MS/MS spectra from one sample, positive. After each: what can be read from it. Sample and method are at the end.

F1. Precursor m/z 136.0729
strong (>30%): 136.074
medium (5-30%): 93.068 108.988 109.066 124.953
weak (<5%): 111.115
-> Tentative composition C6H11NNaO+. This ion alone may not settle the call. Observed at 77 s.

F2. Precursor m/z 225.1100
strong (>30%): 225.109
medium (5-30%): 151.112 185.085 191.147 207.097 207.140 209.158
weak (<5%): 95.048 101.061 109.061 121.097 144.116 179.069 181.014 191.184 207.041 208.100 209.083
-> Tentative composition C10H18NaO4+. A better scan would help confirm this. Observed at 62 s.

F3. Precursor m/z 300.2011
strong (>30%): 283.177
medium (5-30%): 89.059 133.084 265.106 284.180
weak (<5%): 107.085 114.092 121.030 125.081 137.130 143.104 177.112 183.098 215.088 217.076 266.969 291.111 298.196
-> Tentatively Hexaethylene glycol, OCCOCCOCCOCCOCCOCCO (C12H26O7, [M+NH4]+). A better scan would help confirm this. (p = 0.65). Observed at 86 s.
Assigned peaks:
- 89.059 C4H9O2+
- 283.177 C12H27O7+ (NH3 lost)
Structure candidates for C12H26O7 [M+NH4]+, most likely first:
- Hexaethylene glycol, OCCOCCOCCOCCOCCOCCO (65%)
- other (35%)

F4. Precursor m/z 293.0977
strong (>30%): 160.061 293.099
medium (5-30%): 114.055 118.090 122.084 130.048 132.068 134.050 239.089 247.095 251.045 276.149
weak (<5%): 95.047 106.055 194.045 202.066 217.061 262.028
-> Tentatively EDTA, O=C(O)CN(CCN(CC(=O)O)CC(=O)O)CC(=O)O (C10H16N2O8, [M+H]+). (p = 0.61). Observed at 47 s.
Assigned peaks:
- 114.055 C5H8NO2+
- 132.068 C8H8N2+•
- 160.061 C6H10NO4+
- 194.045 C9H8NO4+ (CH9NO4 lost)
- 239.089 C7H15N2O7+ (C3H2O lost)
- 293.099 precursor
Structure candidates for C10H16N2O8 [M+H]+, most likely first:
- EDTA, O=C(O)CN(CCN(CC(=O)O)CC(=O)O)CC(=O)O (61%)
- EDDS, O=C(O)CC(NCCNC(CC(=O)O)C(=O)O)C(=O)O (10%)
- other (29%)

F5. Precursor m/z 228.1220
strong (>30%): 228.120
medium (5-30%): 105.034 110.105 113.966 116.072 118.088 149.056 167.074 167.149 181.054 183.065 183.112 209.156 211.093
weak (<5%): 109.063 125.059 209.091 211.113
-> Neutral losses: C2H7N to 183.065. Fragments with one fitting formula: 116.072 C5H10NO2+. Observed at 51 s.

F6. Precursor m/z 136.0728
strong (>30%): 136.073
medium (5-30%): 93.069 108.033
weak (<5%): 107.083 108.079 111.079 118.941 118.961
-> Tentative composition C6H11NNaO+. This ion alone may not settle the call. Observed at 78 s.

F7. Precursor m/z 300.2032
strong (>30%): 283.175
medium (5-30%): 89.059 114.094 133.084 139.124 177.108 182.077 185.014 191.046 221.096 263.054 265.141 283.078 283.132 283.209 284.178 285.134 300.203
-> Tentative formulas, best first: C13H26N5O3+, score 0.55. Top candidate: [M+H]+ of C13H25N5O3. Assuming C13H26N5O3+: main product ions: 283.175 C13H23N4O3+, 139.124 C8H15N2+. Observed at 76 s.

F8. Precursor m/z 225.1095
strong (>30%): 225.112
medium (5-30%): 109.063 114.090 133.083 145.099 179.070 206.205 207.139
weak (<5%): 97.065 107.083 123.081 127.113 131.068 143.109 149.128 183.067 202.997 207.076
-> Tentative composition C10H18NaO4+. A better scan would help confirm this. Observed at 70 s.

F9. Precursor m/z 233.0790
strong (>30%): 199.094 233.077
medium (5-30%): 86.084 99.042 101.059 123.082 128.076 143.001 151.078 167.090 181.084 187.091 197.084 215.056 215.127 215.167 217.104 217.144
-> Tentative composition C11H14NaO4+. This ion alone may not settle the call. Observed at 60 s.

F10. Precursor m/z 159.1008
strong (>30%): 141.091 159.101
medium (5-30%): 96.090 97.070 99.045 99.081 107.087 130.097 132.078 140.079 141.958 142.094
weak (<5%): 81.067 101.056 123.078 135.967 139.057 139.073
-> Likely formula C8H14O3 ([M+H]+, ion C8H15O3+). (p = 0.80). Observed at 78 s.
Assigned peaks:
- 99.081 C6H11O+ (C2H4O2 lost)
- 141.091 C8H13O2+ (H2O lost)
- 159.101 precursor

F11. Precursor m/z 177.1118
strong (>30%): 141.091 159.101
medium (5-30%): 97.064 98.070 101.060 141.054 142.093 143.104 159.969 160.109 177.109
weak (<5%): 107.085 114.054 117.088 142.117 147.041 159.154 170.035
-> Likely formula C8H16O4 ([M+H]+, ion C8H17O4+). A better scan would help confirm this. (p = 0.90). Observed at 58 s.
Assigned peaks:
- 97.064 C6H9O+ (C2H8O3 lost)
- 101.060 C5H9O2+ (C3H8O2 lost)
- 141.091 C8H13O2+ (2 H2O lost)
- 159.101 C8H15O3+ (H2O lost)

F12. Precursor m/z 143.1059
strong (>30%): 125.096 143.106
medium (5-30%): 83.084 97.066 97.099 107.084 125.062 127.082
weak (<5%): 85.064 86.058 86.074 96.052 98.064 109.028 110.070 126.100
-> Likely formula C8H14O2 ([M+H]+, ion C8H15O2+). A better scan would help confirm this. (p = 0.92). Observed at 54 s.
Assigned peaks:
- 85.064 C5H9O+ (C3H6O lost)
- 107.084 C8H11+ (2 H2O lost)
- 125.096 C8H13O+ (H2O lost)
- 143.106 precursor
Structure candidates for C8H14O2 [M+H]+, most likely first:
- gamma-Octanolactone, CCCCC1CCC(=O)O1 (9%)
- 3,6-Octanedione, CCC(=O)CCC(=O)CC (4%)
- 6-methylheptane-2,5-dione, CC(=O)CCC(=O)C(C)C (3%)
- 3-methylheptane-2,6-dione, CC(=O)CCC(C)C(C)=O (3%)
- 2,5-Octanedione, CCCC(=O)CCC(C)=O (3%)
- other (78%)

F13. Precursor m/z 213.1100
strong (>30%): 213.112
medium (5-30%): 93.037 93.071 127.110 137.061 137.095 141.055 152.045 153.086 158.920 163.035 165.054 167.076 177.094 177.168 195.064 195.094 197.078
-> Neutral losses: C3H2O3 to 127.110. Observed at 80 s.

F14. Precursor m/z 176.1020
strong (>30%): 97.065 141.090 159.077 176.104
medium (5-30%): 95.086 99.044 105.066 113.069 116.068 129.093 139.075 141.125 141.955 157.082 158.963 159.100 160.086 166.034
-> Likely formula C6H13N3O3 ([M+H]+, ion C6H14N3O3+). A better scan would help confirm this. (p = 0.92). Observed at 47 s.
Assigned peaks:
- 99.044 C5H7O2+ (CH7N3O lost)
- 105.066 C3H9N2O2+ (C3H5NO lost)
- 159.077 C6H11N2O3+ (NH3 lost)
- 176.104 precursor
Structure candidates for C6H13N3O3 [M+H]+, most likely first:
- Citrulline, NC(=O)NCCCC(N)C(=O)O (32%)
- 2-[2-(carbamoylamino)ethylamino]propanoic acid, CC(NCCNC(N)=O)C(=O)O (11%)
- 2,5-diamino-2-carbamoylpentanoic acid, NCCCC(N)(C(N)=O)C(=O)O (3%)
- other (54%)

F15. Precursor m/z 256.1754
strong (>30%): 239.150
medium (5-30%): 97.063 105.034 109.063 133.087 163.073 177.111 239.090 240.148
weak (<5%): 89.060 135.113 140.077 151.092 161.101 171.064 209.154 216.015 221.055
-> Neutral losses: NH3 to 239.150. Observed at 63 s.

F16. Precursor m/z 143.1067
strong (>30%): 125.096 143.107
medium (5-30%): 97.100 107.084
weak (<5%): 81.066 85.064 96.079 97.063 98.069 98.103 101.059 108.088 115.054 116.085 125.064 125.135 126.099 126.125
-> Likely formula C8H14O2 ([M+H]+, ion C8H15O2+). A better scan would help confirm this. (p = 0.74). Observed at 59 s.
Assigned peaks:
- 85.064 C5H9O+ (C3H6O lost)
- 125.096 C8H13O+ (H2O lost)
- 143.107 precursor

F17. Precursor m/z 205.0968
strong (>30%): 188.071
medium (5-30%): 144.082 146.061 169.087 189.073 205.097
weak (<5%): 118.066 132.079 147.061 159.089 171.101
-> Likely Tryptophan, NC(Cc1c[nH]c2ccccc12)C(=O)O (C11H12N2O2, [M+H]+). A better scan would help confirm this. (p = 0.72). Observed at 63 s.
Assigned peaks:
- 146.061 C9H8NO+ (C2H5NO lost)
- 188.071 C11H10NO2+ (NH3 lost)
- 205.097 precursor
Structure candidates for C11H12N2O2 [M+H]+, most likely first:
- Tryptophan, NC(Cc1c[nH]c2ccccc12)C(=O)O (72%)
- other (28%)

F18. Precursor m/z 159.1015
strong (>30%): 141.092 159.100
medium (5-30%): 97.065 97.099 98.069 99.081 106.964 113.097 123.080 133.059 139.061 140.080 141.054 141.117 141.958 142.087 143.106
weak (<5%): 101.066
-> Likely formula C8H14O3 ([M+H]+, ion C8H15O3+). A better scan would help confirm this. (p = 0.92). Observed at 79 s.
Assigned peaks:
- 97.065 C6H9O+ (C2H6O2 lost)
- 99.081 C6H11O+ (C2H4O2 lost)
- 113.097 C7H13O+ (CH2O2 lost)
- 123.080 C8H11O+ (2 H2O lost)
- 141.092 C8H13O2+ (H2O lost)
- 159.100 precursor

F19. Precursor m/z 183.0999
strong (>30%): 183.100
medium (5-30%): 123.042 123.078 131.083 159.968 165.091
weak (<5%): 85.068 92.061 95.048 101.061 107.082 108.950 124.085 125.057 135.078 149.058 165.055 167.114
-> The ion is C10H15O3+. A better scan would help confirm this. Observed at 54 s.

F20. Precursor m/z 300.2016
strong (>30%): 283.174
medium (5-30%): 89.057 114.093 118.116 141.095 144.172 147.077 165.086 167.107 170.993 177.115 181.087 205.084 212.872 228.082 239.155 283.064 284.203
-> Neutral losses: NH3 to 283.174. Observed at 67 s.

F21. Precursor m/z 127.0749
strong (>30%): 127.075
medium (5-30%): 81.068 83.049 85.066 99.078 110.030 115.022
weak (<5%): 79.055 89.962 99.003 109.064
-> Likely formula C7H10O2 ([M+H]+, ion C7H11O2+). Observed at 52 s.

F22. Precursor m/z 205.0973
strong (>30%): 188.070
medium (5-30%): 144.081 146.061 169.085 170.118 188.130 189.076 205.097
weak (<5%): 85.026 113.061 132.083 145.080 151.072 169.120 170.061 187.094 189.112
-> Likely Tryptophan, NC(Cc1c[nH]c2ccccc12)C(=O)O (C11H12N2O2, [M+H]+). Likely class: Indoles and derivatives. A better scan would help confirm this. (p = 0.79). Observed at 51 s.
Assigned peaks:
- 144.081 C10H10N+ (CH3NO2 lost)
- 146.061 C9H8NO+ (C2H5NO lost)
- 170.061 C11H8NO+ (H2O + NH3 lost)
- 188.070 C11H10NO2+ (NH3 lost)
- 205.097 precursor
Structure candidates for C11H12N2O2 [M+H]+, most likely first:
- Tryptophan, NC(Cc1c[nH]c2ccccc12)C(=O)O (79%)
- other (21%)

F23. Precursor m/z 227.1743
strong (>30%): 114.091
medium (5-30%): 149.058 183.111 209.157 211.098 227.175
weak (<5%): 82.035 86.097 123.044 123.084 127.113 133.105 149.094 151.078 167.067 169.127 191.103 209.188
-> Tentative composition C12H23N2O2+. This spectrum alone may not be enough to confirm it. (p = 0.63). Observed at 81 s.
Assigned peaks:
- 114.091 C6H12NO+
- 127.113 C8H15O+
- 227.175 precursor

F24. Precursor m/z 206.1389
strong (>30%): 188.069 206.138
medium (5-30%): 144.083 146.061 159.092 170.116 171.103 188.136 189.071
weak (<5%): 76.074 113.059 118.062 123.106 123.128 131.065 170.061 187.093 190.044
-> The ion is C9H20NO4+. A better scan would help confirm this. Observed at 48 s.

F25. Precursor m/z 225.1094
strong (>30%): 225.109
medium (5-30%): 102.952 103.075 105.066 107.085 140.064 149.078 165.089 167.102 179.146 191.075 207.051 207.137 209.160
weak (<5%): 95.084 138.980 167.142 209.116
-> Tentative composition C10H18NaO4+. A better scan would help confirm this. Observed at 61 s.

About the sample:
Source given for the study: Homo sapiens
Instrument: maXis
Preparation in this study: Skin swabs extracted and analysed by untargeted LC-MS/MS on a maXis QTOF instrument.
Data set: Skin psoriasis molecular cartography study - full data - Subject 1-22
